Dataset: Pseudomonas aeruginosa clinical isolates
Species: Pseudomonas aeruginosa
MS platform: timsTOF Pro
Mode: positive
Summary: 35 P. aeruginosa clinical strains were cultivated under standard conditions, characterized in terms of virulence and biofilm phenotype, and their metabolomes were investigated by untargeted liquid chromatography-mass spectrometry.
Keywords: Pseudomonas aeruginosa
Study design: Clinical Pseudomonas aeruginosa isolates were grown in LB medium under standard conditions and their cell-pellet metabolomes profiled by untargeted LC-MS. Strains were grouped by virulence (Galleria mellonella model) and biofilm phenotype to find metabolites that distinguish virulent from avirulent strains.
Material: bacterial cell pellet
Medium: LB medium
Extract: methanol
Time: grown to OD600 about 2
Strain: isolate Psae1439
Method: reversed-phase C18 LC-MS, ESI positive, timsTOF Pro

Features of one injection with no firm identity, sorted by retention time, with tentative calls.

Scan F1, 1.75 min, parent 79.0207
strong (>30%): 79.0204 [C2H7OS+ precursor] 63.9970
medium (5-30%): 62.0175 61.0103 [C2H5S+ (H2O lost)] 46.9936 45.9856
weak (<5%): 62.0081 48.9728
[M+H]+ of C2H6OS, probably Dimethyl sulfoxide, C[S+](C)[O-].
Structure candidates for C2H6OS [M+H]+, most likely first: Dimethyl sulfoxide, C[S+](C)[O-] (78%); none of these (22%)

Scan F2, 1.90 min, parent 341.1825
strong (>30%): 244.1292 [C10H18N3O4+ (C5H7NO lost)] 147.0759 [C5H11N2O3+] 70.0649 [C4H8N+]
medium (5-30%): 341.1807 [C15H25N4O5+ precursor] 245.1309 227.0997 195.1137 [C10H15N2O2+] 156.0752 132.1018 [C6H14NO2+] 130.0512 98.0592 [C5H8NO+] 86.0961 [C5H12N+] 84.0802 [C5H10N+] 84.0466
weak (<5%): 129.0661 [C5H9N2O2+] 110.0711 [C5H8N3+] 71.0679 56.9649
Likely Pro-Pro-Gln, NC(=O)CCC(NC(=O)C1CCCN1C(=O)C1CCCN1)C(=O)O or a close isomer (C15H24N4O5, [M+H]+).
Structure candidates for C15H24N4O5 [M+H]+, most likely first: Pro-Pro-Gln, NC(=O)CCC(NC(=O)C1CCCN1C(=O)C1CCCN1)C(=O)O (72%); none of these (28%)

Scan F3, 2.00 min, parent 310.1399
strong (>30%): 147.0764 [C5H11N2O3+] 136.0757 [C8H10NO+] 130.0504 [C5H8NO3+]
medium (5-30%): 182.0805 [C9H12NO3+] 147.0432 137.0815 119.0487 [C8H7O+] 91.0546 [C7H7+] 86.0964 [C5H12N+] 84.0443 [C4H6NO+]
weak (<5%): 181.0963 [C9H13N2O2+] 165.0543 148.0827 123.0444 [C7H7O2+] 107.0499 [C7H7O+] 101.0721 92.0557
Likely tyrosylglutamine, NC(=O)CCC(NC(=O)C(N)Cc1ccc(O)cc1)C(=O)O or a close isomer (C14H19N3O5, [M+H]+).
Structure candidates for C14H19N3O5 [M+H]+, most likely first: tyrosylglutamine, NC(=O)CCC(NC(=O)C(N)Cc1ccc(O)cc1)C(=O)O (75%); none of these (25%)

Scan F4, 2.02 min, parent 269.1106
strong (>30%): 137.0462 121.0643 [C8H9O+] 110.0706
medium (5-30%): 252.1438 193.0982 [C10H13N2O2+ (H5NaO3 lost)] 170.0423 [C5H9NNaO4+ (C5H9NO lost)] 139.0974 138.0909 [C8H12NO+] 132.1056 122.0695 120.0817 [C8H10N+] 93.0704 [C7H9+] 93.0478 93.0076 [C4HN2O+] 91.0544 [C7H7+] 86.0966 [C5H12N+] 68.0498 [C4H6N+] 55.0404
C10H18N2NaO5+; most likely C10H18N2O5 as [M+Na]+. No structure assigned. Another ion of the same compound would help confirm this.

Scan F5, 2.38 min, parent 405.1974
strong (>30%): 217.1183 [C9H17N2O4+] 72.0800 [C4H10N+] 70.0643 [C4H8N+]
medium (5-30%): 227.0606 223.0719 205.1198 204.1337 [C8H18N3O3+] 203.1378 189.0887 171.1114 161.0922 [C6H13N2O3+] 143.1178 [C7H15N2O+] 116.0713 [C5H10NO2+] 98.0603 [C5H8NO+] 86.0966 [C5H12N+] 84.0801 [C5H10N+] 84.0436 [C4H6NO+] 60.0433
Best ion formula, uncertain: C16H29N4O8+.
Structure candidates for C16H28N4O8 [M+H]+, most likely first: O=C(O)CN1CCCN(CC(=O)O)CCN(CC(=O)O)CN(CC(=O)O)CC1 (8%); CC(O)C(NC(=O)C1CCCN1C(=O)C(NC(=O)C(N)CO)C(C)O)C(=O)O (in silico) (5%); CC(O)C(N)C(=O)NC(CO)C(=O)N1CCCC1C(=O)NC(C(=O)O)C(C)O (in silico) (4%); none of these (83%)

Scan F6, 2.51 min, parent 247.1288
strong (>30%): 118.0850 101.0594 [C5H9O2+] 100.0760 [C5H10NO+] 86.0957 [C5H12N+] 84.0803 [C5H10N+] 84.0438 [C4H6NO+] 70.0645 [C4H8N+]
medium (5-30%): 183.1132 [C9H15N2O2+ (CH2O2 + H2O lost)] 132.0442 [C8H6NO+] 130.0853 111.0737 110.0703 102.0555 [C4H8NO2+] 101.0687 74.0594 [C3H8NO+] 72.0800 [C4H10N+] 69.0339 [C4H5O+] 56.0486 [C3H6N+]
C10H19N2O5+; most likely C10H18N2O5 as [M+H]+. No structure assigned.
Structure candidates for C10H18N2O5 [M+H]+, most likely first: gamma-glutamylvaline, CC(C)C(NC(=O)CCC(N)C(=O)O)C(=O)O (18%); 2-amino-5-[[(1S)-1-carboxybutyl]amino]-5-oxopentanoic acid, CCCC(NC(=O)CCC(N)C(=O)O)C(=O)O (5%); H-glu-val-oh, CC(C)C(NC(=O)C(N)CCC(=O)O)C(=O)O (5%); 2-amino-5-(4-carboxybutylamino)-5-oxopentanoic acid, NC(CCC(=O)NCCCCC(=O)O)C(=O)O (in silico) (5%); none of these (67%)

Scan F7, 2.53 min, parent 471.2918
strong (>30%): 261.1447 [C11H21N2O5+] 244.1291 [C10H18N3O4+] 86.0960 [C5H12N+]
medium (5-30%): 262.1503 148.0602 [C5H10NO4+] 87.0986 84.0804 [C5H10N+] 84.0447 [C4H6NO+] 70.0646 [C4H8N+] 69.0701 [C5H9+]
weak (<5%): 471.2935 [C21H39N6O6+ precursor] 245.1292 [C14H17N2O2+] 147.0766 [C5H11N2O3+] 146.0597 130.0500 [C5H8NO3+] 129.1030 102.0546 [C4H8NO2+] 72.0798
C21H39N6O6+; most likely C21H38N6O6 as [M+H]+. No structure assigned. This scan alone may not settle the call.
Structure candidates for C21H38N6O6 [M+H]+, most likely first: CC(C)C(NC(=O)C(N)CCCCN)C(=O)N1CCCC1C(=O)NC(CCC(N)=O)C(=O)O (in silico) (16%); none of these (84%)

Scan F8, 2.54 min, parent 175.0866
strong (>30%): 146.0603 [C9H8NO+ (CH3N lost)] 132.0436 [C8H6NO+ (C2H5N lost)] 130.0666 128.0492 [C9H6N+ (CH5NO lost)] 77.0380 [C6H5+ (C4H6N2O lost)]
medium (5-30%): 175.0864 [C10H11N2O+ precursor] 158.0605 [C10H8NO+ (NH3 lost)] 147.0606 133.0487 129.0589 116.9766 105.0445 [C6H5N2+ (C4H6O lost)] 103.0552 [C8H7+ (C2H4N2O lost)] 102.0340 [C7H4N+ (C3H7NO lost)] 91.0537 [C7H7+ (C3H4N2O lost)] 78.9960 70.0640 51.0228 [C4H3+]
C10H11N2O+; most likely C10H10N2O as [M+H]+. No structure assigned. This scan alone may not settle the call.

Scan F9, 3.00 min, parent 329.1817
strong (>30%): 230.1135 [C9H16N3O4+ (C5H9NO lost)] 70.0643 [C4H8N+]
medium (5-30%): 231.1178 213.0863 [C9H13N2O4+] 197.1293 [C10H17N2O2+] 169.1340 [C9H17N2O+] 133.0614 [C4H9N2O3+] 84.0812 [C5H10N+] 84.0430 72.0798 [C4H10N+]
weak (<5%): 219.0999 155.0807 148.0595 147.0802 129.1018 110.0722 102.0556 [C4H8NO2+] 55.0532
[M+H]+ of C14H24N4O5; a weak lead is Val-Pro-Asn, CC(C)C(N)C(=O)N1CCCC1C(=O)NC(CC(N)=O)C(=O)O or something close to it.
Structure candidates for C14H24N4O5 [M+H]+, most likely first: Val-Pro-Asn, CC(C)C(N)C(=O)N1CCCC1C(=O)NC(CC(N)=O)C(=O)O (51%); none of these (49%)

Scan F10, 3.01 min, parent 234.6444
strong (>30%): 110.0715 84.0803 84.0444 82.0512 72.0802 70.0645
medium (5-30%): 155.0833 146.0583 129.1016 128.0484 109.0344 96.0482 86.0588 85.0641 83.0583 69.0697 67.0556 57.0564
Unknown.

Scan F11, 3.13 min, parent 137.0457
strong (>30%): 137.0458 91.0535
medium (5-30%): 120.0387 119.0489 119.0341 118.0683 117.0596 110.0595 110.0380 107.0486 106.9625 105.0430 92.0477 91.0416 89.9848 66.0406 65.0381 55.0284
C5H5N4O+; most likely C5H4N4O as [M+H]+. No structure assigned.

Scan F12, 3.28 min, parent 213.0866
strong (>30%): 195.0762 [C9H11N2O3+ (H2O lost)] 125.0710 [C6H9N2O+ (C3H4O3 lost)] 70.0643 [C4H8N+]
medium (5-30%): 198.0794 196.0778 169.0769 153.0673 126.0751
weak (<5%): 197.0893 171.0858 170.0835 144.0780 127.0880 127.0426 114.0350 84.0821 77.0372 68.0498
[M+H]+ of C9H12N2O4; a weak lead is O=C(O)CC1NC(=O)C2CCCN2C1=O or something close to it. This scan alone may not settle the call.
Structure candidates for C9H12N2O4 [M+H]+, most likely first: O=C(O)CC1NC(=O)C2CCCN2C1=O (52%); none of these (48%)

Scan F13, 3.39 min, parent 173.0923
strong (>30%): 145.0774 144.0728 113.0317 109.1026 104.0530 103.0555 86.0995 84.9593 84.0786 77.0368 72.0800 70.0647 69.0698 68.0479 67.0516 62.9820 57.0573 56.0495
Best ion formula, uncertain: C7H13N2O3+.

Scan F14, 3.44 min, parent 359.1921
strong (>30%): 155.0814 [C7H11N2O2+] 127.0864 [C6H11N2O+] 70.0641
medium (5-30%): 226.1539 201.1275 187.1473 173.0554 [C6H9N2O4+] 156.0865 143.1174 [C7H15N2O+] 120.0753 110.0727 86.0982 85.0457 84.0433 83.0587 72.0806 [C4H10N+] 71.0674 56.0483
Best ion formula, uncertain: C15H27N4O6+. The call may need more than this one scan.

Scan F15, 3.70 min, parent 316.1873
strong (>30%): 70.0646 [C4H8N+]
medium (5-30%): 184.1525 183.1481 143.1237 130.0505 [C5H8NO3+] 127.0487 120.1025 [C5H14NO2+] 120.0807 [C8H10N+] 110.0739 107.0627 104.0508 97.0286 [C5H5O2+] 96.0634 86.0946 84.0845
weak (<5%): 222.1044 219.1372 72.0822
C14H26N3O5+; most likely C14H25N3O5 as [M+H]+. No structure assigned.
Structure candidates for C14H25N3O5 [M+H]+, most likely first: Pro-Ile-Ser, CCC(C)C(NC(=O)C1CCCN1)C(=O)NC(CO)C(=O)O (15%); Pro-Ser-Ile, CCC(C)C(NC(=O)C(CO)NC(=O)C1CCCN1)C(=O)O (10%); Pro-Thr-Val, CC(C)C(NC(=O)C(NC(=O)C1CCCN1)C(C)O)C(=O)O (9%); none of these (66%)
